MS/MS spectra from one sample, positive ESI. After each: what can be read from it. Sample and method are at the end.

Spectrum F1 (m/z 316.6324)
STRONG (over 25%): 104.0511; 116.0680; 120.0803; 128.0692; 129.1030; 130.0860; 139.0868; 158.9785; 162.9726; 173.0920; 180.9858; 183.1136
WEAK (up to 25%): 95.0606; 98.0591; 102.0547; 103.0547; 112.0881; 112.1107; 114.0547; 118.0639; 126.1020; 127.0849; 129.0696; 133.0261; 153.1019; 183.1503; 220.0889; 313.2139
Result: Fragments with one fitting formula: 112.1107 C7H14N+, 102.0547 C4H8NO2+, 95.0606 C5H7N2+. RT = 207 s

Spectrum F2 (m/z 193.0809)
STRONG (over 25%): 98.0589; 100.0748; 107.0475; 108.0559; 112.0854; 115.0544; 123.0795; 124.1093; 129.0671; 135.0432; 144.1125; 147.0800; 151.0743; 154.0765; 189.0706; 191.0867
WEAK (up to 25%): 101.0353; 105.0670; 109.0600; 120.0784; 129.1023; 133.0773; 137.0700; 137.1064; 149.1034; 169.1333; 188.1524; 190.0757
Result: Unassigned. RT = 209 s

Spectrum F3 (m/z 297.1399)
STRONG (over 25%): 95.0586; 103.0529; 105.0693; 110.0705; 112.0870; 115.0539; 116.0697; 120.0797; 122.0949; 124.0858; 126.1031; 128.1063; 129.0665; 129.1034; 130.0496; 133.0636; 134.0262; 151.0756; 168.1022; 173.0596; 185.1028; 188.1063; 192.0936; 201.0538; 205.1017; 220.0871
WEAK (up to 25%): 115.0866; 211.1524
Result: Fragments with one fitting formula: 116.0697 C5H10NO2+, 115.0866 C5H11N2O+. RT = 230 s

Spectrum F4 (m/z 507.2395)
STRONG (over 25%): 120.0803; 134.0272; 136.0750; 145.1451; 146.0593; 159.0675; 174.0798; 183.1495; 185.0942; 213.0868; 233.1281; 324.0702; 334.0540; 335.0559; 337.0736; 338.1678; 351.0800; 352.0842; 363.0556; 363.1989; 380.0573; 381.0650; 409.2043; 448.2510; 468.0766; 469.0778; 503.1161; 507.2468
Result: C24H35N4O8+; most likely C24H34N4O8 as [M+H]+. No structure assigned. A better scan would help confirm this. RT = 243 s.
Ranked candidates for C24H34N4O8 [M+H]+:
CC(C)CC(N)C(=O)N1CCCC1C(=O)NC(Cc1ccc(O)cc1)C(=O)NC(CC(=O)O)C(=O)O (in silico), p=0.06
CCC(C)C(N)C(=O)N1CCCC1C(=O)NC(Cc1ccc(O)cc1)C(=O)NC(CC(=O)O)C(=O)O (in silico), p=0.04
something else, p=0.90
Assigned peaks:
120.0803: C8H10N+
136.0750: C8H10NO+
146.0593: C9H8NO+
183.1495: C10H19N2O+
185.0942: C13H13O+
213.0868: C9H13N2O4+
233.1281: C13H17N2O2+
324.0702: C14H14NO8+
334.0540: C15H12NO8+
337.0736: C13H13N4O7+
338.1678: C16H24N3O5+
351.0800: C15H15N2O8+
409.2043: C19H29N4O6+ (loss of C5H6O2)
507.2468: precursor

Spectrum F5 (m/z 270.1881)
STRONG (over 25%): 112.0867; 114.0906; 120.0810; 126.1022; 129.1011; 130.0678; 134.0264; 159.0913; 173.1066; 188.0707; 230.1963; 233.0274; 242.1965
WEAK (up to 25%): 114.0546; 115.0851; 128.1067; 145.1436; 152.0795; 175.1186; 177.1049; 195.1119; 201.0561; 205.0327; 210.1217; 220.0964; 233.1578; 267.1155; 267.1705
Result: Fragments with one fitting formula: 145.1436 C6H17N4+, 115.0851 C5H11N2O+. RT = 269 s

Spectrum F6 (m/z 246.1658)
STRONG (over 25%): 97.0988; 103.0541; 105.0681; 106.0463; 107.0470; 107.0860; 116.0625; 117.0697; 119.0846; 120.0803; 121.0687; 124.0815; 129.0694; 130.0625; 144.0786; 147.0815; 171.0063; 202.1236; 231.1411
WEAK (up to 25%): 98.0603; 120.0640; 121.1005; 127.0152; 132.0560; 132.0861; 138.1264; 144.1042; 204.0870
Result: Fragments with one fitting formula: 120.0640 C4H10NO3+, 97.0988 C7H13+. Formula candidates: C12H24NO4+ (score 0.11, explains 67%). RT = 387 s

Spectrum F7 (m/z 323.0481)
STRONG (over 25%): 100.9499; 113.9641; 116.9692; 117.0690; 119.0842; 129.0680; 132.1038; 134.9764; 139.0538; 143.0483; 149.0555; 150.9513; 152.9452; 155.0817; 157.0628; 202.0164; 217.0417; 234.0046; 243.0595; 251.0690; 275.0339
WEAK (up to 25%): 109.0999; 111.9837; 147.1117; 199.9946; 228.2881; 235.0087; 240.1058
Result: Ion formula probably C16H12NaO6+. Another ion of the same compound would help confirm this. Much of the strong signal is not assigned to this ion. RT = 459 s

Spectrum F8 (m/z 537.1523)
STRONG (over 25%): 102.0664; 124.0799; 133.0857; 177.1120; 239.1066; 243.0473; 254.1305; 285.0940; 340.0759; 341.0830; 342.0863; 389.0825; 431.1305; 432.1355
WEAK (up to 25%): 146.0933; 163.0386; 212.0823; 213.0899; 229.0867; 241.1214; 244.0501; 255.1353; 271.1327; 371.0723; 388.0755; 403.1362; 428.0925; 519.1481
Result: Formula candidates: C25H29O13+ (score 0.29, explains 94%); C23H30NaO13+ (score 0.11, explains 94%); C29H29O8S+ (score 0.11, explains 94%). RT = 506 s

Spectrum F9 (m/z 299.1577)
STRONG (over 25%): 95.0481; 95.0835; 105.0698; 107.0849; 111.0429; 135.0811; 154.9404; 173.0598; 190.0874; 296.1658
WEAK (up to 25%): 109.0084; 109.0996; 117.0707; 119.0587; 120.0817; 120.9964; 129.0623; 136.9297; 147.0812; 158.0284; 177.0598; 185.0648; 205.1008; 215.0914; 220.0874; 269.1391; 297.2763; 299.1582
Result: Unknown. RT = 541 s

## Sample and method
Organism: Photorhabdus or Xenorhabdus
MS platform: impact
Preparation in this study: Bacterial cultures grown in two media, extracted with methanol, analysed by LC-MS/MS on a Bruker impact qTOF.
Extract: methanol
Material: bacterial culture extract
Method: Bruker impact qTOF LC-MS/MS
Dataset: PhotoXeno Thai screen
